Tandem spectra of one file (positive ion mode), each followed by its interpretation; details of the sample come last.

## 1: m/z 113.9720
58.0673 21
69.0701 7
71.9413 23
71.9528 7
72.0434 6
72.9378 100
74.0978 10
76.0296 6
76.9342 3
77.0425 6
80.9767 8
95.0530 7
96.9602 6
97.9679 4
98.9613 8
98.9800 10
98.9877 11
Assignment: Reads as inorganic or metal-containing ion. Estimated probability 0.80. RT 4 s.

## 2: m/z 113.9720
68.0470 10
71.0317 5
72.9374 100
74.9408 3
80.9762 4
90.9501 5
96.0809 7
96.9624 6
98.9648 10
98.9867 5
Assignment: Reads as inorganic or metal-containing ion. Estimated probability 0.80. RT 5 s.

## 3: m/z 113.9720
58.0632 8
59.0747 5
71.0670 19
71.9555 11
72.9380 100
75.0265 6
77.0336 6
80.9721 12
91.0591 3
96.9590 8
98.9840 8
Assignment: Reads as inorganic or metal-containing ion. Estimated probability 0.80. RT 6 s.

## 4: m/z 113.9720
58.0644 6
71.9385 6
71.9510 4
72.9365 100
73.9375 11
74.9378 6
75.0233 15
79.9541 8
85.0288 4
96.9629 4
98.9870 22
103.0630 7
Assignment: Reads as inorganic or metal-containing ion. Estimated probability 0.80. RT 7 s.

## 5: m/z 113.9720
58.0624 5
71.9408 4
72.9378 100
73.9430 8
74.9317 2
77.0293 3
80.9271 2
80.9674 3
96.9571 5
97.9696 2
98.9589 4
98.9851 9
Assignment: Reads as inorganic or metal-containing ion. Estimated probability 0.80. RT 9 s.

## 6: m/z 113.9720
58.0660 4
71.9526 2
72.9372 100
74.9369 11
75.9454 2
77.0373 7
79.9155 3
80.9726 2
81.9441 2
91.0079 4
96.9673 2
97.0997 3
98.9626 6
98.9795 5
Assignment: Reads as inorganic or metal-containing ion. This scan alone may not settle the call. Estimated probability 0.78. RT 14 s.

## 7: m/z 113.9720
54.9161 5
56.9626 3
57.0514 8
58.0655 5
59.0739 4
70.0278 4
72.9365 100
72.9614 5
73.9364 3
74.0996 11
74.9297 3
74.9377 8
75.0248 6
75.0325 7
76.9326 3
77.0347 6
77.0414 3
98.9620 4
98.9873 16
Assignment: Reads as inorganic or metal-containing ion. Estimated probability 0.80. RT 16 s.

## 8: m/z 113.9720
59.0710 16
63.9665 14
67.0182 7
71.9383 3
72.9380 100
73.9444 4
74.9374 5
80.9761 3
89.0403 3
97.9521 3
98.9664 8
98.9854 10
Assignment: Reads as inorganic or metal-containing ion. Estimated probability 0.80. RT 17 s.

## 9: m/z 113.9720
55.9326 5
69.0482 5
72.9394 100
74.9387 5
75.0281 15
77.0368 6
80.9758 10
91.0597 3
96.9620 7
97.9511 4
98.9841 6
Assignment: Reads as inorganic or metal-containing ion. Estimated probability 0.80. RT 20 s.

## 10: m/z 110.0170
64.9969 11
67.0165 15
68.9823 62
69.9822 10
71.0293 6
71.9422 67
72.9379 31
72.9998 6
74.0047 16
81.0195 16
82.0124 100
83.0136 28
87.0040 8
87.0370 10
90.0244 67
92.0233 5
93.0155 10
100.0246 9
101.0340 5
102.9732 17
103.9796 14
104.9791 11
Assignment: Reads as inorganic or metal-containing ion. This scan alone may not settle the call. Estimated probability 0.78. RT 22 s.

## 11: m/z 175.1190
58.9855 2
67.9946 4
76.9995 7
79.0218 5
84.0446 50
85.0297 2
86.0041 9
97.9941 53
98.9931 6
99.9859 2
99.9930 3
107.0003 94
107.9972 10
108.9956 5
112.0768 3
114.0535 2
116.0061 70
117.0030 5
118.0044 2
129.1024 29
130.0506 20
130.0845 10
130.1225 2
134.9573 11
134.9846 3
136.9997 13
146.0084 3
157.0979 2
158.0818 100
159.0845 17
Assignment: Tentative composition C6H15N4O2+. This spectrum alone may not be enough to confirm it. Some main peaks are unassigned, so the spectrum may be mixed. RT 36 s.

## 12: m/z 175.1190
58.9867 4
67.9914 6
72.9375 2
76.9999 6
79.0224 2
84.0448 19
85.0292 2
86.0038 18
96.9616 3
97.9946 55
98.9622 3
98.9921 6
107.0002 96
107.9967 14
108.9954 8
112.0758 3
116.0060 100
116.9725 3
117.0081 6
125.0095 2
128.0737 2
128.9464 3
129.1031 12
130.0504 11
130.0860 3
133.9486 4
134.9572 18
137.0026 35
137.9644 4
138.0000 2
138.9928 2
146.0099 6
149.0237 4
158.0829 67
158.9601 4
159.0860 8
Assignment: Tentative composition C6H15N4O2+. This spectrum alone may not be enough to confirm it. Some main peaks are unassigned, so the spectrum may be mixed. RT 39 s.

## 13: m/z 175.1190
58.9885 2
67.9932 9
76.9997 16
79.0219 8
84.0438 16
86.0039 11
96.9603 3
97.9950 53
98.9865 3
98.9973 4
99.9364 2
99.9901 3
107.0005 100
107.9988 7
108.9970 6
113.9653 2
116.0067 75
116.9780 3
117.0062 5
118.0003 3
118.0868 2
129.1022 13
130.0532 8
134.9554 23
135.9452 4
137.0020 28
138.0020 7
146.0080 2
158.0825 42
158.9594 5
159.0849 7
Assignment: Tentative composition C6H15N4O2+. This spectrum alone may not be enough to confirm it. Some main peaks are unassigned, so the spectrum may be mixed. RT 40 s.

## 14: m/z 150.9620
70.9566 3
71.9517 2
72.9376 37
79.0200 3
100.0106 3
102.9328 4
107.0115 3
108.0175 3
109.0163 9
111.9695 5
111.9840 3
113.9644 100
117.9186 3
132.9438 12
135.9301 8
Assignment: Reads as inorganic or metal-containing ion. Estimated probability 0.80. RT 40 s.

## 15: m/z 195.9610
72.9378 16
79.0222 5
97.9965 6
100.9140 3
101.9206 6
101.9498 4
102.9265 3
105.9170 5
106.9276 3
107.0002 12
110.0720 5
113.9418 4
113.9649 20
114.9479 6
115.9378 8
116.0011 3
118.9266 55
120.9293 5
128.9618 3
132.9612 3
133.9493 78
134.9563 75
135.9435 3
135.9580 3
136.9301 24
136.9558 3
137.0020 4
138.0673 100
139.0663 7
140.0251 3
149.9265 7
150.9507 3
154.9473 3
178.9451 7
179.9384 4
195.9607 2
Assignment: Reads as inorganic or metal-containing ion. Estimated probability 0.80. RT 42 s.

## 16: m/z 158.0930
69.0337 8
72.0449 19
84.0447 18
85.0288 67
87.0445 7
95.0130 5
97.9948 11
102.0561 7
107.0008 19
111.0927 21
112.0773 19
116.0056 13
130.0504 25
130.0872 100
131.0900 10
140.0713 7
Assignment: Tentative composition C6H12N3O2+. RT 43 s.

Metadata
Organism or sample type: Camellia sinensis
This injection: material: green tea
Data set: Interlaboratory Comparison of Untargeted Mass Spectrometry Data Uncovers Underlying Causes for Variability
